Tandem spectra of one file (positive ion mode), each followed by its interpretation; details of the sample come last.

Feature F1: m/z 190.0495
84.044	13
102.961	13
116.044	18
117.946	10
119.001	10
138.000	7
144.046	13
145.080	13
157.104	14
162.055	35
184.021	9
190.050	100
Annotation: Ion formula probably C10H8NO3+. A better scan would help confirm this. It comes off at 76 s.

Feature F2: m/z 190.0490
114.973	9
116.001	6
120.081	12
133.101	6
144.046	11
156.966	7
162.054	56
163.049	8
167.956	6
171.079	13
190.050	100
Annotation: Ion formula C10H8NO3+; adduct and structure open. A better scan would help confirm this. It comes off at 78 s.

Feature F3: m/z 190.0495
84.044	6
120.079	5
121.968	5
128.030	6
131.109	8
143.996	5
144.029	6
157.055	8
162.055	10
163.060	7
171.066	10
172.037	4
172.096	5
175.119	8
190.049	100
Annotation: Ion formula C10H8NO3+; adduct and structure open. A better scan would help confirm this. It comes off at 79 s.

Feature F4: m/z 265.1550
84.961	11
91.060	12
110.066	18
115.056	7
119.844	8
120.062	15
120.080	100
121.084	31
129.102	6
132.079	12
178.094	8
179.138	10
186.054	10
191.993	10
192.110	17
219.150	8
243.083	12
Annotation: Tentatively Phenylalanylvaline, CC(C)C(NC(=O)C(N)Cc1ccccc1)C(=O)O or a related isomer (C14H20N2O3, [M+H]+). It comes off at 79 s.

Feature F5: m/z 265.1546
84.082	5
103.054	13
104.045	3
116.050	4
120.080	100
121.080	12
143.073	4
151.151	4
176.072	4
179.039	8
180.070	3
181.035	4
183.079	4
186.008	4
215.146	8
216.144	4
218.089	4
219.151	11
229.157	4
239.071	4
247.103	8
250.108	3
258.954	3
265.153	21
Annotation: Likely formula C14H20N2O3 ([M+H]+, ion C14H21N2O3+). Class: Carboxylic acids and derivatives. It comes off at 81 s.
Fragment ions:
  103.054 = C8H7+
  116.050 = C8H6N+
  120.080 = C8H10N+
  265.153 = C14H21N2O3+ precursor

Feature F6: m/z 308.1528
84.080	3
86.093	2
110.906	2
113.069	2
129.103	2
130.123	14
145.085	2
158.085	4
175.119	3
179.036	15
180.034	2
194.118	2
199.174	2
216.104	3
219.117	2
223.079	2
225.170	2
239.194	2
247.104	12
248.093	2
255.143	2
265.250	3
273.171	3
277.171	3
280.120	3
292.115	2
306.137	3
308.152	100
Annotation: Tentatively Cletoquine, CC(CCCNCCO)Nc1ccnc2cc(Cl)ccc12 (C16H22ClN3O, [M+H]+). It comes off at 82 s.

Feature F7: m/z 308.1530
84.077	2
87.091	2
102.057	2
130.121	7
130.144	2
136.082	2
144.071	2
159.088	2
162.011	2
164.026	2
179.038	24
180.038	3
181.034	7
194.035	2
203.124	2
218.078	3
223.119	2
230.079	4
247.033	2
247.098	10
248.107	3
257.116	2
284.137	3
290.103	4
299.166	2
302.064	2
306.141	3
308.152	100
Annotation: Ion formula C16H23ClN3O+; adduct and structure open. It comes off at 84 s.

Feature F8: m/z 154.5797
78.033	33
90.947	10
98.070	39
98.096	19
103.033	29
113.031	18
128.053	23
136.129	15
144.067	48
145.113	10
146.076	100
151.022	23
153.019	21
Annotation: Unknown. It comes off at 84 s.

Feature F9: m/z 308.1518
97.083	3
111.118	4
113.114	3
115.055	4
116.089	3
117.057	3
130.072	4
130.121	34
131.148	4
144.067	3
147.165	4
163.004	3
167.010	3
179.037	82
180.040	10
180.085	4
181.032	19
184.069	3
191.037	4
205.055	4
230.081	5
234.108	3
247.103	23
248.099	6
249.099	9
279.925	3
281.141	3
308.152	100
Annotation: Tentatively Cletoquine, CC(CCCNCCO)Nc1ccnc2cc(Cl)ccc12 (C16H22ClN3O, [M+H]+). Class: Quinolines and derivatives. It comes off at 86 s.
Chance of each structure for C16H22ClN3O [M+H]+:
  Cletoquine, CC(CCCNCCO)Nc1ccnc2cc(Cl)ccc12, p=0.58
  not listed, p=0.42
Fragment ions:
  130.121 = C7H16NO+
  163.004 = C8H4ClN2+
  179.037 = C9H8ClN2+
  191.037 = C10H8ClN2+
  308.152 = C16H23ClN3O+ precursor

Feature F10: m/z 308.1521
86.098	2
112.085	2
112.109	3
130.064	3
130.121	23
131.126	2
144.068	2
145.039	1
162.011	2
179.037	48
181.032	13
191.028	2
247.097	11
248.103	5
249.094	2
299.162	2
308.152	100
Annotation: Tentatively Cletoquine, CC(CCCNCCO)Nc1ccnc2cc(Cl)ccc12 (C16H22ClN3O, [M+H]+). Class: Quinolines and derivatives. A better scan would help confirm this. It comes off at 86 s.
Chance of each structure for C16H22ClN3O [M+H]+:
  Cletoquine, CC(CCCNCCO)Nc1ccnc2cc(Cl)ccc12, p=0.54
  not listed, p=0.46
Fragment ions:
  130.121 = C7H16NO+
  179.037 = C9H8ClN2+
  308.152 = C16H23ClN3O+ precursor

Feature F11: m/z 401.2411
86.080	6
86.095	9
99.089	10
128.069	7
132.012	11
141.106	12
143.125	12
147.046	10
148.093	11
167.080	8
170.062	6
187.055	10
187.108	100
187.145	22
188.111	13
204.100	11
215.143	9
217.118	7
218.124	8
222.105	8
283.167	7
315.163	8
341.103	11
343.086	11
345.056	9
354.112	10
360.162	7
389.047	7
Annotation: Ion formula probably C21H34N2NaO4+. It comes off at 90 s.
Fragment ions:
  128.069 = C4H11NNaO2+
  167.080 = C8H11N2O2+
  204.100 = C12H14NO2+
  217.118 = C9H17N2O4+

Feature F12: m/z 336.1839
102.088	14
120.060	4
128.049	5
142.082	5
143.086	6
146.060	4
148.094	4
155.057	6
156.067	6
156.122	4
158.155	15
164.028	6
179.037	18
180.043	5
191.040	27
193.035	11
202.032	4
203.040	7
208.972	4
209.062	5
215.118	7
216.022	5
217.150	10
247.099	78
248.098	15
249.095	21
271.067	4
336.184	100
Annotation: Tentatively Hydroxychloroquine, CCN(CCO)CCCC(C)Nc1ccnc2cc(Cl)ccc12 (C18H26ClN3O, [M+H]+). It comes off at 92 s.

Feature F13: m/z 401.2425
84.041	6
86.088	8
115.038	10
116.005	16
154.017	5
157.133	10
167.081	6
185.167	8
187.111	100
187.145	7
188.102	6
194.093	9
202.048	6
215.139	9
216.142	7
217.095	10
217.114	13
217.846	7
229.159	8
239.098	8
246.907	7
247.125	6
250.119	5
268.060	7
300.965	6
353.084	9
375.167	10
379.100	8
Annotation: By mass alone: 167.081 C8H11N2O2+, 157.133 C8H17N2O+. It comes off at 92 s.

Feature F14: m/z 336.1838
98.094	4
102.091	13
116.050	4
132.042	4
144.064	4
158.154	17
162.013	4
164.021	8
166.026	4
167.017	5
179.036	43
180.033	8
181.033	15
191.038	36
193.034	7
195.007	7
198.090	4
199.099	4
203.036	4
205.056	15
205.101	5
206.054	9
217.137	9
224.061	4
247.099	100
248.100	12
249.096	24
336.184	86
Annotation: Tentatively Hydroxychloroquine, CCN(CCO)CCCC(C)Nc1ccnc2cc(Cl)ccc12 (C18H26ClN3O, [M+H]+). Class: Quinolines and derivatives. A better scan would help confirm this. It comes off at 93 s.
Chance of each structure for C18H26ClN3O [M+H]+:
  Hydroxychloroquine, CCN(CCO)CCCC(C)Nc1ccnc2cc(Cl)ccc12, p=0.54
  not listed, p=0.46
Fragment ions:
  102.091 = C5H12NO+
  116.050 = C8H6N+
  158.154 = C9H20NO+
  179.036 = C9H8ClN2+
  247.099 = C14H16ClN2+ loss of C4H11NO
  336.184 = C18H27ClN3O+ precursor

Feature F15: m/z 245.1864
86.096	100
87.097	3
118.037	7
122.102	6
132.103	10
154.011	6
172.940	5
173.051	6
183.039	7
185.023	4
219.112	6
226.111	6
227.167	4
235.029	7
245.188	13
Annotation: Likely formula C12H24N2O3 ([M+H]+, ion C12H25N2O3+). Class: Carboxylic acids and derivatives. A better scan would help confirm this. It comes off at 93 s.
Chance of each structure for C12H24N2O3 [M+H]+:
  Leucylleucine, CC(C)CC(N)C(=O)NC(CC(C)C)C(=O)O, p=0.24
  H-Leu-Ile-OH, CCC(C)C(NC(=O)C(N)CC(C)C)C(=O)O, p=0.11
  H-Ile-Leu-OH, CCC(C)C(N)C(=O)NC(CC(C)C)C(=O)O, p=0.04
  not listed, p=0.61
Fragment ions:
  86.096 = C5H12N+

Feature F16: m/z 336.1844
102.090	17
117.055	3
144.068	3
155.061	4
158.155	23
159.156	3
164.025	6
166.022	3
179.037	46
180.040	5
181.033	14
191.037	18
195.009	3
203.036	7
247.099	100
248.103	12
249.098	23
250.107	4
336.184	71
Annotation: Tentatively Hydroxychloroquine, CCN(CCO)CCCC(C)Nc1ccnc2cc(Cl)ccc12 (C18H26ClN3O, [M+H]+). Class: Quinolines and derivatives. A better scan would help confirm this. It comes off at 95 s.
Chance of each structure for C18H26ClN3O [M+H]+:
  Hydroxychloroquine, CCN(CCO)CCCC(C)Nc1ccnc2cc(Cl)ccc12, p=0.53
  not listed, p=0.47
Fragment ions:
  164.025 = C9H7ClN+
  179.037 = C9H8ClN2+
  191.037 = C10H8ClN2+
  247.099 = C14H16ClN2+ loss of C4H11NO
  336.184 = C18H27ClN3O+ precursor

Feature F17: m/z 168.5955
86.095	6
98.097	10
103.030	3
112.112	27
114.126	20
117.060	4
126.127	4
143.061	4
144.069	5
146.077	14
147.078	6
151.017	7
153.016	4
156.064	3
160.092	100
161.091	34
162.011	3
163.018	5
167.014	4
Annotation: Unassigned. It comes off at 95 s.

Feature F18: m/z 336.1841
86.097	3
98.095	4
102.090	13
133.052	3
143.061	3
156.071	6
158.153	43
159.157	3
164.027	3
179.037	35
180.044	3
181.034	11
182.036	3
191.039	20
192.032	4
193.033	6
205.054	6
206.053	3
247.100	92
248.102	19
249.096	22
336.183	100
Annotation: Tentatively Hydroxychloroquine, CCN(CCO)CCCC(C)Nc1ccnc2cc(Cl)ccc12 (C18H26ClN3O, [M+H]+). Class: Quinolines and derivatives. A better scan would help confirm this. It comes off at 96 s.
Chance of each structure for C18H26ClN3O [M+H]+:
  Hydroxychloroquine, CCN(CCO)CCCC(C)Nc1ccnc2cc(Cl)ccc12, p=0.54
  not listed, p=0.46
Fragment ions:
  102.090 = C5H12NO+
  158.153 = C9H20NO+
  179.037 = C9H8ClN2+
  192.032 = C9H7ClN3+
  247.100 = C14H16ClN2+ loss of C4H11NO
  336.183 = C18H27ClN3O+ precursor

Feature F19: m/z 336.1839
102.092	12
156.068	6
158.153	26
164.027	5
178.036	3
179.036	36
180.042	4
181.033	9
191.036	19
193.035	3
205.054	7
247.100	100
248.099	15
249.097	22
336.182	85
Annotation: Ion formula C18H27ClN3O+; adduct and structure open. A better scan would help confirm this. It comes off at 97 s.

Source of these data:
Species: Homo sapiens
Instrument: maXis
Method: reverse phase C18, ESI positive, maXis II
Material: feces
Clinical group: healthy
Extract: methanol-water (1:1)
Data set: twin study
